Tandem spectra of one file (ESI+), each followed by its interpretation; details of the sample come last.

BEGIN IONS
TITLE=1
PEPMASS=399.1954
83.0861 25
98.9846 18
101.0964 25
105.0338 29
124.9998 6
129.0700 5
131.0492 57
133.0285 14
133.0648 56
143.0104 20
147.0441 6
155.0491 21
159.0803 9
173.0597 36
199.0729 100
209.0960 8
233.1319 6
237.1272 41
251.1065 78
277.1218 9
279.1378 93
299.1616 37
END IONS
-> By mass alone: 133.0648 C9H9O+, 131.0492 C9H7O+, 129.0700 C10H9+, 101.0964 C6H13O+, 83.0861 C6H11+. No confident formula. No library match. Eluted at 10.4 min.

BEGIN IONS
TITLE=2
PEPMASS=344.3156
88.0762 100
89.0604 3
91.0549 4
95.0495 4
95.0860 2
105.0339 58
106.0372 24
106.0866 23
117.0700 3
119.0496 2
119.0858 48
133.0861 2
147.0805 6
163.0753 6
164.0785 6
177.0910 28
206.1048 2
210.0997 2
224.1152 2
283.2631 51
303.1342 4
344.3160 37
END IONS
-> Tentatively N,N-bis(2-hydroxyethyl)hexadecanamide, CCCCCCCCCCCCCCCC(=O)N(CCO)CCO or a related isomer (C20H41NO3, [M+H]+). Estimated probability 0.51. Eluted at 10.4 min.
Ranked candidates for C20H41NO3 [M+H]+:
  N,N-bis(2-hydroxyethyl)hexadecanamide, CCCCCCCCCCCCCCCC(=O)N(CCO)CCO: 51%
  2-(2-hydroxyethylamino)ethyl hexadecanoate, CCCCCCCCCCCCCCCC(=O)OCCNCCO (in silico): 4%
  none of these: 45%
Assigned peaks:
  m/z 344.3160 precursor
  m/z 283.2631 C18H35O2+ (C2H7NO lost)
  m/z 119.0858 C9H11+
  m/z 106.0866 C4H12NO2+
  m/z 88.0762 C4H10NO+

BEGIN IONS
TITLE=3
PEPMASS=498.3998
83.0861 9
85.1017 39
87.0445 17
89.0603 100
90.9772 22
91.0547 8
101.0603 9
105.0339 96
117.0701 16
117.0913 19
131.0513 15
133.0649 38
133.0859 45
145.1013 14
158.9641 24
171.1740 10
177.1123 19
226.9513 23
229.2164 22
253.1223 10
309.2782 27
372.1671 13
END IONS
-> Ion C25H56NO8+, likely [M+NH4]+ of C25H52O8; structure open. A better scan would help confirm this. Estimated probability 0.90. Eluted at 10.5 min.
Assigned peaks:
  m/z 229.2164 C14H29O2+
  m/z 177.1123 C8H17O4+
  m/z 171.1740 C11H23O+
  m/z 145.1013 C11H13+
  m/z 133.0859 C6H13O3+
  m/z 133.0649 C9H9O+
  m/z 117.0913 C6H13O2+
  m/z 117.0701 C9H9+
  m/z 105.0339 C7H5O+
  m/z 101.0603 C5H9O2+
  m/z 91.0547 C7H7+
  m/z 89.0603 C4H9O2+
  m/z 87.0445 C4H7O2+
  m/z 85.1017 C6H13+
  m/z 83.0861 C6H11+

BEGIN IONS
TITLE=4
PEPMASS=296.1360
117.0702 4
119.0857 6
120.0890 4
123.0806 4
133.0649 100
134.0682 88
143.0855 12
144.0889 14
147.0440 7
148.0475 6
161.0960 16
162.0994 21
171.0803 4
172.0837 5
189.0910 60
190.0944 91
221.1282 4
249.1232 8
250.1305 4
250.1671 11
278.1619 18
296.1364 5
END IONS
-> The ion is C19H19O3+. What was isolated is the M+1 isotope of that ion. Eluted at 10.6 min.

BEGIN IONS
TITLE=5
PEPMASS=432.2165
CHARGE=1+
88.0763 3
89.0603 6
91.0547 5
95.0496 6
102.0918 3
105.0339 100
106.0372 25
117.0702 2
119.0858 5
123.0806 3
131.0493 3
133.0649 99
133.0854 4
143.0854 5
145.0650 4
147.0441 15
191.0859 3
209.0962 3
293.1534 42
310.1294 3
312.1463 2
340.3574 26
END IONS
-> Ion formula probably C27H30NO4+. Estimated probability 0.58. Eluted at 10.6 min.
Assigned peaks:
  m/z 147.0441 C9H7O2+
  m/z 143.0854 C11H11+
  m/z 133.0649 C9H9O+
  m/z 119.0858 C9H11+
  m/z 105.0339 C7H5O+
  m/z 95.0496 C6H7O+
  m/z 91.0547 C7H7+

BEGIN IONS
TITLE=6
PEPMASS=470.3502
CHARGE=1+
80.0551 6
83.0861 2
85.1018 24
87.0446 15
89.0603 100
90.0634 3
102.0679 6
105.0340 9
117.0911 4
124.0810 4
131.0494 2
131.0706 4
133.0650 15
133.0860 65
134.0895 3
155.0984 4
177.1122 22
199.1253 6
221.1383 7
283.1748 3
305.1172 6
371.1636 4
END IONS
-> By mass alone: 133.0860 C6H13O3+, 89.0603 C4H9O2+, 87.0446 C4H7O2+, 85.1018 C6H13+. Often a marker: 133.0860 (polyethylene glycol unit), 89.0603 (polyethylene glycol unit); isomers are possible. No confident formula. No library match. Eluted at 10.6 min.

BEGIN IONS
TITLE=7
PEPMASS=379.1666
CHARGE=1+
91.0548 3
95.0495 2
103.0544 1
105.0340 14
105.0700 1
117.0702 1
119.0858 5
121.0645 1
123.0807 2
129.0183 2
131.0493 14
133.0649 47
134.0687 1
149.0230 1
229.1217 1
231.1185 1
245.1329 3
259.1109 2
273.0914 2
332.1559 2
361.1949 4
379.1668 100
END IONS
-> Ion C25H24NaO2+, likely [M+Na]+ of C25H24O2; structure open. This ion alone may not settle the call. Estimated probability 0.82. Eluted at 10.6 min.
Assigned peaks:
  m/z 379.1668 precursor
  m/z 259.1109 C17H16NaO+
  m/z 245.1329 C19H17+
  m/z 133.0649 C9H9O+
  m/z 131.0493 C9H7O+
  m/z 123.0807 C8H11O+
  m/z 119.0858 C9H11+
  m/z 105.0340 C7H5O+
  m/z 95.0495 C6H7O+
  m/z 91.0548 C7H7+

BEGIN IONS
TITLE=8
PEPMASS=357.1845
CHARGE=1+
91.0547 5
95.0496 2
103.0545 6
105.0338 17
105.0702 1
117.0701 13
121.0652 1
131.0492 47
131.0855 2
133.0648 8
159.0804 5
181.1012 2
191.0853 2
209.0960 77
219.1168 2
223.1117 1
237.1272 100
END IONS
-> Ion formula probably C25H25O2+. Estimated probability 0.65. Eluted at 10.6 min.
Assigned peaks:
  m/z 237.1272 C17H17O+
  m/z 209.0960 C15H13O+
  m/z 159.0804 C11H11O+
  m/z 133.0648 C9H9O+
  m/z 131.0492 C9H7O+
  m/z 117.0701 C9H9+
  m/z 105.0338 C7H5O+
  m/z 103.0545 C8H7+
  m/z 91.0547 C7H7+

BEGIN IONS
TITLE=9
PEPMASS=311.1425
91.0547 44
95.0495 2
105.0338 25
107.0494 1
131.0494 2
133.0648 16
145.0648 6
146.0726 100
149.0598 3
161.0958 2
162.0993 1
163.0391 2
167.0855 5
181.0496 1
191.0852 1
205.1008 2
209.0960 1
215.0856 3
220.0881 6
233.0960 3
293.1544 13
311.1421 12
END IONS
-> Formula candidates: C23H19O+ (61% of fragment height); C15H23N2O3S+ (86% of fragment height). Assuming C23H19O+: assigned ions: 167.0855 C13H11+, 145.0648 C10H9O+, 133.0648 C9H9O+, 105.0338 C7H5O+, 91.0547 C7H7+. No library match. Eluted at 10.7 min.

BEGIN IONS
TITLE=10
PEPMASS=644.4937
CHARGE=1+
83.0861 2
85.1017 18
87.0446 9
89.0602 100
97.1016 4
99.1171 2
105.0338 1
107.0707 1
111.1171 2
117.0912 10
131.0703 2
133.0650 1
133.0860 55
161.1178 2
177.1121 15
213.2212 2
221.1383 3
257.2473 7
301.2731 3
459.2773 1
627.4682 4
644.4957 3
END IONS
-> Tentatively CCCCCCCCCCCCOCCOCCOCCOCCOCCOCCOCCOCCOCCOCCO or a related isomer (C32H66O11, [M+NH4]+). Estimated probability 0.67. Eluted at 10.7 min.
Ranked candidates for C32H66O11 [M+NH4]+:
  CCCCCCCCCCCCOCCOCCOCCOCCOCCOCCOCCOCCOCCOCCO: 67%
  CC(C)CC(C)CC(CC(C)C)OCCOCCOCCOCCOCCOCCOCCOCCOCCOCCO: 3%
  none of these: 30%
Assigned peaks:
  m/z 644.4957 precursor
  m/z 627.4682 C32H67O11+ (NH3 lost)
  m/z 257.2473 C16H33O2+
  m/z 177.1121 C8H17O4+
  m/z 133.0860 C6H13O3+
  m/z 117.0912 C6H13O2+
  m/z 97.1016 C7H13+
  m/z 89.0602 C4H9O2+
  m/z 87.0446 C4H7O2+
  m/z 85.1017 C6H13+

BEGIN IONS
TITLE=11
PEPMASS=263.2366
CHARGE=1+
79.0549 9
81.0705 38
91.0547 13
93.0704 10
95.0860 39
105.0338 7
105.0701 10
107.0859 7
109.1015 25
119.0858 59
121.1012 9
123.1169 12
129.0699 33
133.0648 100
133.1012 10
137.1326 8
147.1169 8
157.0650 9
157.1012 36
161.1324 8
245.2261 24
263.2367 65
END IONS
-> The ion is C18H31O+. Estimated probability 1.00. Eluted at 10.9 min.
Assigned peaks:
  m/z 263.2367 precursor
  m/z 245.2261 C18H29+ (H2O lost)
  m/z 161.1324 C12H17+
  m/z 147.1169 C11H15+
  m/z 137.1326 C10H17+
  m/z 133.1012 C10H13+
  m/z 123.1169 C9H15+
  m/z 121.1012 C9H13+
  m/z 119.0858 C9H11+
  m/z 109.1015 C8H13+
  m/z 107.0859 C8H11+
  m/z 105.0701 C8H9+
  m/z 95.0860 C7H11+
  m/z 93.0704 C7H9+
  m/z 91.0547 C7H7+
  m/z 81.0705 C6H9+
  m/z 79.0549 C6H7+

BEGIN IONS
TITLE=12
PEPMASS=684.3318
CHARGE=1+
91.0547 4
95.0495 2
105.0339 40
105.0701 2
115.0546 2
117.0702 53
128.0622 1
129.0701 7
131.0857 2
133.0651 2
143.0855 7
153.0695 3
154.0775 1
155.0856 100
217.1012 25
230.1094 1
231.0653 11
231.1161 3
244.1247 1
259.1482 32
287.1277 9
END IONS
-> By mass alone: 155.0856 C12H11+, 143.0855 C11H11+, 129.0701 C10H9+, 117.0702 C9H9+. No confident formula. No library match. Eluted at 11.1 min.

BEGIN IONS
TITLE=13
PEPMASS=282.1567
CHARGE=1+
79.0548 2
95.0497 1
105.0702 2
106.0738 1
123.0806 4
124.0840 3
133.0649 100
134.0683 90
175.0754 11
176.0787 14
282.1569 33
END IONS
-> The ion is C19H21O2+. What was isolated is the M+1 isotope of that ion. Estimated probability 0.96. Eluted at 11.1 min.

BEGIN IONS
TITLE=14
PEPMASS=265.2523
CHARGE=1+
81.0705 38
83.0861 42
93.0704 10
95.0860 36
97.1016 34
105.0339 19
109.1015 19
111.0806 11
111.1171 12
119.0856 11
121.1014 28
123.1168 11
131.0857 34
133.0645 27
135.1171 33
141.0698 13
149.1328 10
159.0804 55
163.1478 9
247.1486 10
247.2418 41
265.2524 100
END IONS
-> The ion is C18H33O+. Likely class: Fatty Acyls. Estimated probability 1.00. Eluted at 11.2 min.
Assigned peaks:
  m/z 265.2524 precursor
  m/z 247.2418 C18H31+ (H2O lost)
  m/z 163.1478 C12H19+
  m/z 149.1328 C11H17+
  m/z 135.1171 C10H15+
  m/z 123.1168 C9H15+
  m/z 121.1014 C9H13+
  m/z 119.0856 C9H11+
  m/z 111.1171 C8H15+
  m/z 111.0806 C7H11O+
  m/z 109.1015 C8H13+
  m/z 97.1016 C7H13+
  m/z 95.0860 C7H11+
  m/z 93.0704 C7H9+
  m/z 83.0861 C6H11+
  m/z 81.0705 C6H9+

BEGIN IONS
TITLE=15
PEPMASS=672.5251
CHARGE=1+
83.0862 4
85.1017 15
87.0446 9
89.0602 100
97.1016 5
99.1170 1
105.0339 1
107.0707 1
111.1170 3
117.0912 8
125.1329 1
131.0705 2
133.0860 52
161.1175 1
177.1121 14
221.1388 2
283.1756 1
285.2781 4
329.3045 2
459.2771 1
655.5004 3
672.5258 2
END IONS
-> Ion C34H74NO11+, likely [M+NH4]+ of C34H70O11; structure open. Likely class: Organooxygen compounds. Estimated probability 0.90. Eluted at 11.2 min.
Ranked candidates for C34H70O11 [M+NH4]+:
  CCCCCCCCCCCCCCOCCOCCOCCOCCOCCOCCOCCOCCOCCOCCO: 28%
  CCCCCCCCCCCCC(C)OCCOCCOCCOCCOCCOCCOCCOCCOCCOCCO (in silico): 5%
  none of these: 67%
Assigned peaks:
  m/z 672.5258 precursor
  m/z 177.1121 C8H17O4+
  m/z 133.0860 C6H13O3+
  m/z 117.0912 C6H13O2+
  m/z 97.1016 C7H13+
  m/z 89.0602 C4H9O2+
  m/z 87.0446 C4H7O2+
  m/z 85.1017 C6H13+

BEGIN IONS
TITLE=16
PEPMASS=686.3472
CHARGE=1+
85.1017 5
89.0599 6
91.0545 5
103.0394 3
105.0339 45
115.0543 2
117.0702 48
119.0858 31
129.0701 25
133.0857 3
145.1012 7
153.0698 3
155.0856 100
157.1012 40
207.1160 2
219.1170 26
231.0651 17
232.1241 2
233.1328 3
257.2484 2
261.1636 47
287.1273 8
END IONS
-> By mass alone: 157.1012 C12H13+, 155.0856 C12H11+, 145.1012 C11H13+, 129.0701 C10H9+, 119.0858 C9H11+, 117.0702 C9H9+, 91.0545 C7H7+, 89.0599 C4H9O2+. No confident formula. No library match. Eluted at 11.2 min.

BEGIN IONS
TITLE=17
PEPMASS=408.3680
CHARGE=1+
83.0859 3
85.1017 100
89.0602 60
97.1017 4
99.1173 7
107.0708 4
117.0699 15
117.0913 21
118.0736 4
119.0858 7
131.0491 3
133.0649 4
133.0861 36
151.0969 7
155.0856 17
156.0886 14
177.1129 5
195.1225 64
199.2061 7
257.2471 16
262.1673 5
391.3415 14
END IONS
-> Tentatively 2-[2-[2-(2-tetradecoxyethoxy)ethoxy]ethoxy]ethanol, CCCCCCCCCCCCCCOCCOCCOCCOCCO or a related isomer (C22H46O5, [M+NH4]+). Estimated probability 0.51. Eluted at 11.2 min.
Ranked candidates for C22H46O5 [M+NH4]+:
  CCCCCCCCCCOCC(C)OCC(C)OCC(C)OCC(C)O: 25%
  2-[2-[2-(2-tetradecoxyethoxy)ethoxy]ethoxy]ethanol, CCCCCCCCCCCCCCOCCOCCOCCOCCO: 14%
  1-[2-[2-[2-(2-butoxyethoxy)ethoxy]ethoxy]ethoxy]decane, CCCCCCCCCCOCCOCCOCCOCCOCCCC: 10%
  none of these: 51%
Assigned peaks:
  m/z 199.2061 C13H27O+
  m/z 195.1225 C8H19O5+
  m/z 151.0969 C6H15O4+
  m/z 119.0858 C9H11+
  m/z 117.0913 C6H13O2+
  m/z 117.0699 C9H9+
  m/z 99.1173 C7H15+
  m/z 85.1017 C6H13+

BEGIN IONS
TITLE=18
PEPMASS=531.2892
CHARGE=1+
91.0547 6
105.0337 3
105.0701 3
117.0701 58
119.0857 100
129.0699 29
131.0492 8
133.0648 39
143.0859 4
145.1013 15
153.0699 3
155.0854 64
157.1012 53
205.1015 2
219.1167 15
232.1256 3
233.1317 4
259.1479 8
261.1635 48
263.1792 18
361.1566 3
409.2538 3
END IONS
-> By mass alone: 145.1013 C11H13+, 133.0648 C9H9O+, 131.0492 C9H7O+, 129.0699 C10H9+, 119.0857 C9H11+, 117.0701 C9H9+, 91.0547 C7H7+. No confident formula. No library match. Eluted at 11.2 min.

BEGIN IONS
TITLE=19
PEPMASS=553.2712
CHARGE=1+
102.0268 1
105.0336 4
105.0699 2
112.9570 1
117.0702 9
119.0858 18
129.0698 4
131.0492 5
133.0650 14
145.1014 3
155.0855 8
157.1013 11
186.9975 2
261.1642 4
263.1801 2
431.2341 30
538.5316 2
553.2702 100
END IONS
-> By mass alone: 157.1013 C12H13+, 145.1014 C11H13+, 131.0492 C9H7O+, 129.0698 C10H9+, 119.0858 C9H11+, 117.0702 C9H9+, 105.0699 C8H9+, 105.0336 C7H5O+. No confident formula. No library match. Eluted at 11.3 min.

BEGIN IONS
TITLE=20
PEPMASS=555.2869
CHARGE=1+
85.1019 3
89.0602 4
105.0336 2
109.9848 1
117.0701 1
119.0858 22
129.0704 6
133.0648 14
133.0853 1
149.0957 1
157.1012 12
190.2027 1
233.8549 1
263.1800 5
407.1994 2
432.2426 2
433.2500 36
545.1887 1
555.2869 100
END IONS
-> By mass alone: 157.1012 C12H13+, 133.0648 C9H9O+, 129.0704 C10H9+, 119.0858 C9H11+, 89.0602 C4H9O2+, 85.1019 C6H13+. No confident formula. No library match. Eluted at 11.4 min.

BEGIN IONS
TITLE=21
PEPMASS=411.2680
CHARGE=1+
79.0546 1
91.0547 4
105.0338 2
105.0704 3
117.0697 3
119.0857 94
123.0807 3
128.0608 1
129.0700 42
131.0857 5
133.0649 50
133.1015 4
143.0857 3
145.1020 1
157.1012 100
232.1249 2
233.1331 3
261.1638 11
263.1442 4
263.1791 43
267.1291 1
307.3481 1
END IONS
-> Formula candidates: C30H35O+ (86% of fragment height). Assuming C30H35O+: assigned ions: 263.1442 C19H19O+, 261.1638 C20H21+, 157.1012 C12H13+, 133.0649 C9H9O+, 131.0857 C10H11+, 129.0700 C10H9+, 119.0857 C9H11+. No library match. Eluted at 11.4 min.

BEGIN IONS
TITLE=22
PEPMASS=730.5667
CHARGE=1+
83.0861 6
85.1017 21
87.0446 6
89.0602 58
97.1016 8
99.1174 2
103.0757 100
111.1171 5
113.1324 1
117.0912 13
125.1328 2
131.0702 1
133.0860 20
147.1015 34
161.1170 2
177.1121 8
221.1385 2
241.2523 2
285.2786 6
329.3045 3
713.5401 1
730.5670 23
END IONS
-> Ion C37H80NO12+, likely [M+NH4]+ of C37H76O12; structure open. Estimated probability 0.86. Eluted at 11.4 min.
Ranked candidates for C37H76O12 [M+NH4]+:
  CCCCCCCCCCCCCCOCCOCCOCCOCCOCCOCCOCCOCCOCCOCCOCCOC (in silico): 19%
  CCCCCCCCCCCCCCCOCCOCCOCCOCCOCCOCCOCCOCCOCCOCCOCCO: 5%
  none of these: 76%
Assigned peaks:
  m/z 730.5670 precursor
  m/z 177.1121 C8H17O4+
  m/z 147.1015 C7H15O3+
  m/z 133.0860 C6H13O3+
  m/z 117.0912 C6H13O2+
  m/z 111.1171 C8H15+
  m/z 103.0757 C5H11O2+
  m/z 97.1016 C7H13+
  m/z 89.0602 C4H9O2+
  m/z 87.0446 C4H7O2+
  m/z 85.1017 C6H13+
  m/z 83.0861 C6H11+

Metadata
Source given for the study: environmental samples
MS platform: Q Exactive
Preparation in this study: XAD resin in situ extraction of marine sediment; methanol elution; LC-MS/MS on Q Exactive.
Extract: XAD resin in situ extraction
Material: marine sediment
Dataset: LC-MS/MS of XAD in situ extraction of marine sediment
